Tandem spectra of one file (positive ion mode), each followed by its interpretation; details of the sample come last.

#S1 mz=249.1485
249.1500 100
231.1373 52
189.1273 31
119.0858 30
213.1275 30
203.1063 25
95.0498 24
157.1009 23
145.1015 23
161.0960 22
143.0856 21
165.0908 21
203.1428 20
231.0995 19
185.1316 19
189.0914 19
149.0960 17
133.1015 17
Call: Mass differences fit 2 H2O to 213.1275, CH2O2 to 203.1428, C2H6O to 203.1063, C2H4O2 to 189.1273. Ion C15H21O3+, likely [M+H]+ of C15H20O3; structure open. Class: Prenol lipids. (p = 0.79). Elutes at 5.2 min.

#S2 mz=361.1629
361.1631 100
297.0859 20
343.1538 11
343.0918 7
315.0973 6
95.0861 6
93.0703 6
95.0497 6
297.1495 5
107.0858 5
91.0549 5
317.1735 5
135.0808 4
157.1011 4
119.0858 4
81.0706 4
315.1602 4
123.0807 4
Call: Likely metal adduct ion. (p = 0.53). Elutes at 5.2 min.

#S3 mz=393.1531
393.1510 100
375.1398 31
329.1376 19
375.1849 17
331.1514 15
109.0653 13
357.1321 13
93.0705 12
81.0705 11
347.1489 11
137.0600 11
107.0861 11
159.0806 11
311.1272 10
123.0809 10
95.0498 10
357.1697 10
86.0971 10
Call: Mass differences fit 2 H2O to 357.1321, CH2O2 to 347.1489, CH2O2 + H2O to 329.1376. Small ions: 109.0653 C7H9O+, 107.0861 C8H11+, 95.0498 C6H7O+, 93.0705 C7H9+, 81.0705 C6H9+. Elutes at 5.2 min.

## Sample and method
Source given for the study: environmental samples
MS platform: Q Exactive
Method: IODA acquisition, positive mode
Material: seawater dissolved organic matter
Title: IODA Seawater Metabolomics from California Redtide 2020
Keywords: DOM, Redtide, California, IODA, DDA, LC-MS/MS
